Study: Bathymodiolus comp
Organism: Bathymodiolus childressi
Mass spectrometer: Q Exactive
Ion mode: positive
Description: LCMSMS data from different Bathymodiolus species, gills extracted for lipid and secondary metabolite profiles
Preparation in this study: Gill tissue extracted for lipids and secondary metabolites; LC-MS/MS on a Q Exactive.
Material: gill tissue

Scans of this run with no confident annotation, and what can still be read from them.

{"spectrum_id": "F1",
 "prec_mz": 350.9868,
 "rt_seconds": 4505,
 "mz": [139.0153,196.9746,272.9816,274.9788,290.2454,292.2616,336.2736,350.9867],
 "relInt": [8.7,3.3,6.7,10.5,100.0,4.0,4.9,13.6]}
The ion is C9H18Cl3NaO4P+. The selected precursor is its M+2 isotope peak.

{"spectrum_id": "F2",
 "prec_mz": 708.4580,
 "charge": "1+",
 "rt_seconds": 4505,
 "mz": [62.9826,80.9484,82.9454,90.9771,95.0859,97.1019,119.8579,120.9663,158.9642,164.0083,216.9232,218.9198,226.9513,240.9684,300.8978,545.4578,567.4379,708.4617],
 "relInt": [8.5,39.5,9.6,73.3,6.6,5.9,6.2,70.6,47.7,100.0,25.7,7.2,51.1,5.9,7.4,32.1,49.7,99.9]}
Ion C37H68NNaO8P+, likely [M+Na]+ of C37H68NO8P; structure open.

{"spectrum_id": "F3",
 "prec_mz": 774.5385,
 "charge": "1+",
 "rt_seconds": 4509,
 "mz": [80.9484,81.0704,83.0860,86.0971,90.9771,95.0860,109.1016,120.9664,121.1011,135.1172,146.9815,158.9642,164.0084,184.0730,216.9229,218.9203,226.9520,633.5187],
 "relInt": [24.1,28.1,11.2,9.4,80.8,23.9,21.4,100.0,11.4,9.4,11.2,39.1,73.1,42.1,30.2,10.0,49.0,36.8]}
Tentative composition C43H78NNaO7P+. Much of the strong signal is not assigned to this ion.

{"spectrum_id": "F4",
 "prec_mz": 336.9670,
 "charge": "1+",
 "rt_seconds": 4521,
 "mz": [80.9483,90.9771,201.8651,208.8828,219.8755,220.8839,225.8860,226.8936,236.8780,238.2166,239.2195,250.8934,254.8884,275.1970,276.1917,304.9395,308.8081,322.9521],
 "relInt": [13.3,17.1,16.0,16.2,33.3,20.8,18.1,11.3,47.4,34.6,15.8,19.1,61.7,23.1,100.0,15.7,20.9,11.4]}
Likely inorganic or metal-containing ion.

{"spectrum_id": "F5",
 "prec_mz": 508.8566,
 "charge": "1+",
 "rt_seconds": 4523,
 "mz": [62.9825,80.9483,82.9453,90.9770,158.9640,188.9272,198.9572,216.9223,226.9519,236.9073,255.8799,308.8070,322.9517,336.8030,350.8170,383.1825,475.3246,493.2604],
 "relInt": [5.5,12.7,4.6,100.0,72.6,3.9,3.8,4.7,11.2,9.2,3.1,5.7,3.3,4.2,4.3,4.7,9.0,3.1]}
Likely inorganic or metal-containing ion.

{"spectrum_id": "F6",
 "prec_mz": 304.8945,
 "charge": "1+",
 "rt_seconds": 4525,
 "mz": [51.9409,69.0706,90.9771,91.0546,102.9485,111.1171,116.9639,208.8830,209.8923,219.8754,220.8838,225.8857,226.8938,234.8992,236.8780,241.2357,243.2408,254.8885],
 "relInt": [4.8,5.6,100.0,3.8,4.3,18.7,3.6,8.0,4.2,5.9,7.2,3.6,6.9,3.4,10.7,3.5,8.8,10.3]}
Likely inorganic or metal-containing ion.

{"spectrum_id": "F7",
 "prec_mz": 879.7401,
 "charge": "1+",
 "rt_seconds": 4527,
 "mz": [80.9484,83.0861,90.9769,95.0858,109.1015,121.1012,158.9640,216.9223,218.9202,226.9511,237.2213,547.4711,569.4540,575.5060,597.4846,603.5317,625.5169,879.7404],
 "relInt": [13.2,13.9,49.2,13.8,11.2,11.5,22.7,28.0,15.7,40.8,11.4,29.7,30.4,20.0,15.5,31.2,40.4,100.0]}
The ion is C55H100NaO6+.

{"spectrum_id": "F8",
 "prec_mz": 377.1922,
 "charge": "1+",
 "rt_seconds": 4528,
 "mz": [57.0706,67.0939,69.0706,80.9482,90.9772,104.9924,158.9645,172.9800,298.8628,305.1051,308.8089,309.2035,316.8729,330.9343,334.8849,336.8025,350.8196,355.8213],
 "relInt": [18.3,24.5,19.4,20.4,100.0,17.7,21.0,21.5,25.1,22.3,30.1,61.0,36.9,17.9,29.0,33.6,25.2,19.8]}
Small ions: 69.0706 C5H9+.

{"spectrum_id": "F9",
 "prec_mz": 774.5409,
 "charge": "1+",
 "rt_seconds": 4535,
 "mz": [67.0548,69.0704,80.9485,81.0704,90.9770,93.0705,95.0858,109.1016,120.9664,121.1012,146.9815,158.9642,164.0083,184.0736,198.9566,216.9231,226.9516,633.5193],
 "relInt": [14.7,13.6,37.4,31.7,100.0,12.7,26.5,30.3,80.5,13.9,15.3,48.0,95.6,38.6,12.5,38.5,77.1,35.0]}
Tentative composition C43H78NNaO7P+.

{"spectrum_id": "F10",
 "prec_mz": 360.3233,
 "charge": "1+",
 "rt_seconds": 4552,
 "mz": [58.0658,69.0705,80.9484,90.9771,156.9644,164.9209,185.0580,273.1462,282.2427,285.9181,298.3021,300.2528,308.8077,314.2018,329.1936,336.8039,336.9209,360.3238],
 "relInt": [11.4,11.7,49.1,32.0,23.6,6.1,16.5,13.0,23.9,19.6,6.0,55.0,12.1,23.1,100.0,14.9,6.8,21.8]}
Small ions: 69.0705 C5H9+, 58.0658 C3H8N+.

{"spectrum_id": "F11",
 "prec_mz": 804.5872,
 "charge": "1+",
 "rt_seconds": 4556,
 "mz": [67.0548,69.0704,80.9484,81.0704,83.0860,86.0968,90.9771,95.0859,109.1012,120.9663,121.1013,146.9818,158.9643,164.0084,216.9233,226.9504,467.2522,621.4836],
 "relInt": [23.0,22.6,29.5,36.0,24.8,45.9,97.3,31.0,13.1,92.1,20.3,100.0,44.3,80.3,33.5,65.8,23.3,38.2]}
Tentative composition C45H84NNaO7P+.

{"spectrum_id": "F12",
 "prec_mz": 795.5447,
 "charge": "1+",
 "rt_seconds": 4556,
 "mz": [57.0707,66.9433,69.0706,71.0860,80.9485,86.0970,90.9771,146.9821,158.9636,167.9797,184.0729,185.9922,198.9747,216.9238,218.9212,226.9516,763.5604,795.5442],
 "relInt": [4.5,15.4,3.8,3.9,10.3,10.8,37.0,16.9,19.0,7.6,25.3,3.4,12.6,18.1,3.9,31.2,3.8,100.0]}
Small ions: 86.0970 C5H12N+, 71.0860 C5H11+, 69.0706 C5H9+.

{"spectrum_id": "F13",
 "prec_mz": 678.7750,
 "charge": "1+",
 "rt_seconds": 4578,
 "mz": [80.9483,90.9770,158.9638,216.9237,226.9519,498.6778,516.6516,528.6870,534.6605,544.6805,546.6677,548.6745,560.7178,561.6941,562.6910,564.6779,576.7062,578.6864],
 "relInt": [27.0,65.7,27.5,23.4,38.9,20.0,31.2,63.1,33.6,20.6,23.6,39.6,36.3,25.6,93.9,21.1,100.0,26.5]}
Likely inorganic or metal-containing ion.

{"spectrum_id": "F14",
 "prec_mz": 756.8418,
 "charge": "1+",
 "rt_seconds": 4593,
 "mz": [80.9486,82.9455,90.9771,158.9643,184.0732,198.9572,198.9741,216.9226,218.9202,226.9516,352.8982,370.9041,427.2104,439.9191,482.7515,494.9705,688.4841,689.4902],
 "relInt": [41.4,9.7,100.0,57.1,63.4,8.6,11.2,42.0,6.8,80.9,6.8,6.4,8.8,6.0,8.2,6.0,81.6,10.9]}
No confident match or formula.

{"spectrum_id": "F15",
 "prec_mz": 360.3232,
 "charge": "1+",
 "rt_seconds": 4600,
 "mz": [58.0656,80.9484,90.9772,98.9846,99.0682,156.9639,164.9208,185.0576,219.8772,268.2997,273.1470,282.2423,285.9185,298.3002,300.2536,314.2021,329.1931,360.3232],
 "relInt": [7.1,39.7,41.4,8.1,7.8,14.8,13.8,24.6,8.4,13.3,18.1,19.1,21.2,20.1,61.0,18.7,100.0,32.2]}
Small ions: 58.0656 C3H8N+.

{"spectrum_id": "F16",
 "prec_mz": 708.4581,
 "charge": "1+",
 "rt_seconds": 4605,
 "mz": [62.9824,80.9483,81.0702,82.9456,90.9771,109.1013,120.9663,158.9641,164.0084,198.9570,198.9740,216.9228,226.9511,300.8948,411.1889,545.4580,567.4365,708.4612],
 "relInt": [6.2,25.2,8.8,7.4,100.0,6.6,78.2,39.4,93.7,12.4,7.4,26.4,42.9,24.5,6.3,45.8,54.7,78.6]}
The ion is C37H68NNaO8P+.

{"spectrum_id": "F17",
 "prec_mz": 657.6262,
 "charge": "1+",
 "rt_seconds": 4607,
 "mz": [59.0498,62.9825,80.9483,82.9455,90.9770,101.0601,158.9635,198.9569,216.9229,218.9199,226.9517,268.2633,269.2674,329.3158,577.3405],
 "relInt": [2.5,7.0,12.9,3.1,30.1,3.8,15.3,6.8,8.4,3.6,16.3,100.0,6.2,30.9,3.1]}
Tentative composition C38H81N4O4+.

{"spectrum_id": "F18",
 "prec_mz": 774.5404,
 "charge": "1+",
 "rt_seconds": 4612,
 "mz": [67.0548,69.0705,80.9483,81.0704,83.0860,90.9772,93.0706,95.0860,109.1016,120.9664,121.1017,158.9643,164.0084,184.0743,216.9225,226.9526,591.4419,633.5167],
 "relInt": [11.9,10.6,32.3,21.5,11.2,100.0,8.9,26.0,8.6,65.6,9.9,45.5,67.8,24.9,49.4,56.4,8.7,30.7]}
Tentative composition C43H78NNaO7P+. Much of the strong signal is not assigned to this ion.

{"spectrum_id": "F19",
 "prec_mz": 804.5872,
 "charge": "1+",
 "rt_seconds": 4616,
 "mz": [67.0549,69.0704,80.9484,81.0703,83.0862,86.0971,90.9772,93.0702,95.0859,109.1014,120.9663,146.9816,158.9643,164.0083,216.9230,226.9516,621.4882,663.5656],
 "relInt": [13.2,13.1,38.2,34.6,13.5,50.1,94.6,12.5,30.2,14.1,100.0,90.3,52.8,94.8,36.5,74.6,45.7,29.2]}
Tentative composition C45H84NNaO7P+.

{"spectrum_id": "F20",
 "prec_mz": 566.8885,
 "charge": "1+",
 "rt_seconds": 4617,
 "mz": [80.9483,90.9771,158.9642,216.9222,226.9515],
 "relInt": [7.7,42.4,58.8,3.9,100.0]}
Likely inorganic or metal-containing ion.

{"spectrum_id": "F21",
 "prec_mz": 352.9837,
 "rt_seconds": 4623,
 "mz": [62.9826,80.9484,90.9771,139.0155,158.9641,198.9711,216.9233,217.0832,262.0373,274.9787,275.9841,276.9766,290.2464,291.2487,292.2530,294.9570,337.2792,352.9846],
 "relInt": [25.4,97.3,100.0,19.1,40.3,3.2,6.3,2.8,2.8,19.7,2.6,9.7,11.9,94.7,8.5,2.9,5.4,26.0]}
Likely inorganic or metal-containing ion.

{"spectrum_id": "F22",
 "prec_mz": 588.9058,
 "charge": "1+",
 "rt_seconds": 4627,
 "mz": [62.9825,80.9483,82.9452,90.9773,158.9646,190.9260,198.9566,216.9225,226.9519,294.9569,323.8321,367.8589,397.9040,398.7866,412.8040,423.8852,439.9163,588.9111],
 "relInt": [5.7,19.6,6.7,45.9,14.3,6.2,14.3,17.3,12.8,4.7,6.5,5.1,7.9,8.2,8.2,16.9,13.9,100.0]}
Likely inorganic or metal-containing ion.

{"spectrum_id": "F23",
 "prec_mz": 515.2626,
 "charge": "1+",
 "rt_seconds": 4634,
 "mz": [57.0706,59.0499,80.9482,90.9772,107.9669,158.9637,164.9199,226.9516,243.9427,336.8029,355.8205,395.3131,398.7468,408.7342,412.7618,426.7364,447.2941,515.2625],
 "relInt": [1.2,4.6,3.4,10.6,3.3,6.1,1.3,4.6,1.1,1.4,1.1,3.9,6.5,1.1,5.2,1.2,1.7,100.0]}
Small ions: 59.0499 C3H7O+, 57.0706 C4H9+.

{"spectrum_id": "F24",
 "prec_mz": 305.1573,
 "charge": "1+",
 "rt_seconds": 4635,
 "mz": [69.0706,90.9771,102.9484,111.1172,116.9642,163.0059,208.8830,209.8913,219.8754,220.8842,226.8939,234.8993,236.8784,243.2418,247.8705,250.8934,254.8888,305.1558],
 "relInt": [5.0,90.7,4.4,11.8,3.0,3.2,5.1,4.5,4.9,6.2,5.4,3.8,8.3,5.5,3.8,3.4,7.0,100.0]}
Small ions: 111.1172 C8H15+, 69.0706 C5H9+.

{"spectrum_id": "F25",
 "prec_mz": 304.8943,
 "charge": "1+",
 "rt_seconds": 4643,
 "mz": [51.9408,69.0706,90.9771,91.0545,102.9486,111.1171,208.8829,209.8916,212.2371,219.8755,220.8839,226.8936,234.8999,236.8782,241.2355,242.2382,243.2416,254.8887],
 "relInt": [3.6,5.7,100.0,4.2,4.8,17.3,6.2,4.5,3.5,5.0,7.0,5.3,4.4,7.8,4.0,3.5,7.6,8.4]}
Likely inorganic or metal-containing ion.
